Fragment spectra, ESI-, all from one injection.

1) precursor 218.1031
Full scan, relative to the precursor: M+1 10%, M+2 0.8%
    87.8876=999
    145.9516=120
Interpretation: Tentative composition C9H16NO5-. Much of the strong signal is not assigned to this ion. It comes off at 29.9 min. CE 35.

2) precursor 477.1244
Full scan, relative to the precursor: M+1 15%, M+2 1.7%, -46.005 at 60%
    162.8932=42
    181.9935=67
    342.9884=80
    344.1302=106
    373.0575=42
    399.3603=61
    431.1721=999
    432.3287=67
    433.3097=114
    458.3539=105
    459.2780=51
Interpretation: Tentative composition C19H25O14-. This scan alone may not settle the call. Much of the strong signal is not assigned to this ion. It comes off at 29.6 min. CE 35.

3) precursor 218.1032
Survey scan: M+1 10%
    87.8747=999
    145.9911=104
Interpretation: Tentative composition C9H16NO5-. Much of the strong signal is not assigned to this ion. It comes off at 29.7 min. CE 35.

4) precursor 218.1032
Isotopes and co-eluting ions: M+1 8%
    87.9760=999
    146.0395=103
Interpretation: Tentative composition C9H16NO5-. Much of the strong signal is not assigned to this ion. It comes off at 29.8 min. CE 35.

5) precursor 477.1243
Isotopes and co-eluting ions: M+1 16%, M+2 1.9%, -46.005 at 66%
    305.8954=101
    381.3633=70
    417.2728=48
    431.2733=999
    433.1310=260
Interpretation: Tentative composition C19H25O14-. This scan alone may not settle the call. Much of the strong signal is not assigned to this ion. It comes off at 29.7 min. CE 35.

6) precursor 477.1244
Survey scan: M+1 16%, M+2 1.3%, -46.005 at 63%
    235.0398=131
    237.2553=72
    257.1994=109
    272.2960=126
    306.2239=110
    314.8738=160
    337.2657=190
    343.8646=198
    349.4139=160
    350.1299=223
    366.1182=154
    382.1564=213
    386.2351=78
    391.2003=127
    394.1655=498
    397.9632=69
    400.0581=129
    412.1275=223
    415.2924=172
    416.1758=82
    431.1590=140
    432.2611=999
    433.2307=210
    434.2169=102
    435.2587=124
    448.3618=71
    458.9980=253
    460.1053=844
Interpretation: Tentative composition C19H25O14-. This scan alone may not settle the call. Much of the strong signal is not assigned to this ion. It comes off at 29.7 min. CE 35.

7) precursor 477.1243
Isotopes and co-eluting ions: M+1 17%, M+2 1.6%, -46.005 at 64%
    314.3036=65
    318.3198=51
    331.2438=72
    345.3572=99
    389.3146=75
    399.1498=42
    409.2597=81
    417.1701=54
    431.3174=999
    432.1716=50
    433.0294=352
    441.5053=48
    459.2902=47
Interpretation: Tentative composition C19H25O14-. This scan alone may not settle the call. Much of the strong signal is not assigned to this ion. It comes off at 29.8 min. CE 35.

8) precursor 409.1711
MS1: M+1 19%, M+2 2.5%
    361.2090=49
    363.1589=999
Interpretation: C17H29O11-; most likely C16H28O9 as [M+HCOO]-. No structure assigned. Much of the strong signal is not assigned to this ion. It comes off at 29.6 min. CE 35.

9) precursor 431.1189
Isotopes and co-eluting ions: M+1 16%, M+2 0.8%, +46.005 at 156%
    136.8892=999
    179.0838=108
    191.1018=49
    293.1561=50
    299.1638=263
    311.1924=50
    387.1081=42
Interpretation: Tentative composition C18H23O12-. Another ion of the same compound would help confirm this. Much of the strong signal is not assigned to this ion. It comes off at 29.8 min. CE 35.

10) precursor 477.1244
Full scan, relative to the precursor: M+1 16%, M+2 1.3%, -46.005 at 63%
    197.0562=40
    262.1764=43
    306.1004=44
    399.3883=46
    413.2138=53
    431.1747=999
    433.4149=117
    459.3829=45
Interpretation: Tentative composition C19H25O14-. This scan alone may not settle the call. Much of the strong signal is not assigned to this ion. It comes off at 29.7 min. CE 35.

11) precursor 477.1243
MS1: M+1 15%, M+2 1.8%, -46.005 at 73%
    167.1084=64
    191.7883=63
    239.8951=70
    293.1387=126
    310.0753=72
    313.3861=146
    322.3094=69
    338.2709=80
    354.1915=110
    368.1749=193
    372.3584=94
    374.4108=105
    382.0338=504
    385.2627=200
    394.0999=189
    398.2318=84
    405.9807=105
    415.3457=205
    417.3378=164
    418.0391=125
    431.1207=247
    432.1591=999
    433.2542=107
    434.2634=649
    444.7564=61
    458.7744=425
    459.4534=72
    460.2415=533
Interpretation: Mass differences fit CH2O2 to 431.1207. Peaks explained: 431.1207 C18H23O12-, 293.1387 C16H21O5-, 167.1084 C10H15O2-. Tentative composition C19H25O14-. Much of the strong signal is not assigned to this ion. It comes off at 30.2 min. CE 35.

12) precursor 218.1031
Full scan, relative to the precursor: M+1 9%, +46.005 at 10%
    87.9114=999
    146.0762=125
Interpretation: Tentative composition C9H16NO5-. Much of the strong signal is not assigned to this ion. It comes off at 30.0 min. CE 35.

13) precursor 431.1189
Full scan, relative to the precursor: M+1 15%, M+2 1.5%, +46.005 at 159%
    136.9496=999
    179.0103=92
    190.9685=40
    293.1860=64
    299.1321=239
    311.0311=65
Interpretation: Tentative composition C18H23O12-. Another ion of the same compound would help confirm this. Much of the strong signal is not assigned to this ion. It comes off at 29.7 min. CE 35.

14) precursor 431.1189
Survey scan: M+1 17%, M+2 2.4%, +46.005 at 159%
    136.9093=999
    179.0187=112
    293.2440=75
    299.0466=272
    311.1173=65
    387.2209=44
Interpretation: Tentative composition C18H23O12-. Another ion of the same compound would help confirm this. Much of the strong signal is not assigned to this ion. It comes off at 29.7 min. CE 35.

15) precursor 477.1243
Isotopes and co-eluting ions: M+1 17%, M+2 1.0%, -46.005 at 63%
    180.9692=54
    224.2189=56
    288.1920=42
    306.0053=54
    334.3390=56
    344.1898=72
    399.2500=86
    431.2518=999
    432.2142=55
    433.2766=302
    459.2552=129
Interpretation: Tentative composition C19H25O14-. This scan alone may not settle the call. Much of the strong signal is not assigned to this ion. It comes off at 29.7 min. CE 35.

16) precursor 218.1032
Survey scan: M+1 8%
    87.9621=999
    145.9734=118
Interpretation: Tentative composition C9H16NO5-. Much of the strong signal is not assigned to this ion. It comes off at 29.7 min. CE 35.

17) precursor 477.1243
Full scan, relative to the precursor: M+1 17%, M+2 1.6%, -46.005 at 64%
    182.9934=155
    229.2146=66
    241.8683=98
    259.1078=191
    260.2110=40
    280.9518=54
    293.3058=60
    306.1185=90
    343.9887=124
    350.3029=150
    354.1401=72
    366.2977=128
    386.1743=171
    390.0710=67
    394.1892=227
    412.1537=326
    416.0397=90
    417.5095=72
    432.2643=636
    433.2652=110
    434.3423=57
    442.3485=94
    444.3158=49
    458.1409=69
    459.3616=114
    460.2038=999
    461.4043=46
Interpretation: Tentative composition C19H25O14-. This scan alone may not settle the call. Much of the strong signal is not assigned to this ion. It comes off at 29.8 min. CE 35.

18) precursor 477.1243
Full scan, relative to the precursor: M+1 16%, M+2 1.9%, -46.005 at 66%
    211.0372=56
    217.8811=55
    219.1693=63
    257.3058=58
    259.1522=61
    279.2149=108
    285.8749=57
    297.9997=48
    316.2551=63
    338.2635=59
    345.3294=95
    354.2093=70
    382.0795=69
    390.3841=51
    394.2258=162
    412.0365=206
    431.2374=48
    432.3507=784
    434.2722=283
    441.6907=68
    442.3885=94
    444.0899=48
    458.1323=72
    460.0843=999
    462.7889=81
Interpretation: Tentative composition C19H25O14-. This scan alone may not settle the call. Much of the strong signal is not assigned to this ion. It comes off at 29.8 min. CE 35.

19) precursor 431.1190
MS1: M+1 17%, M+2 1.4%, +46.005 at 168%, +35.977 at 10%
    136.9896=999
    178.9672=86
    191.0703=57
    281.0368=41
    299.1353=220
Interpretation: Tentative composition C18H23O12-. Another ion of the same compound would help confirm this. Much of the strong signal is not assigned to this ion. It comes off at 29.6 min. CE 35.

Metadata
Listed for the study as a whole: Petroselinum crispum, blank sample
Acquired on: LTQ-FT (Thermo Fisher Scientific)
Run details: organism: Petroselinum crispum; treatment: cultivation shelf grown; tissue: root; cultivar: Paramount
Project: LC-MS analysis of parsley
Accession: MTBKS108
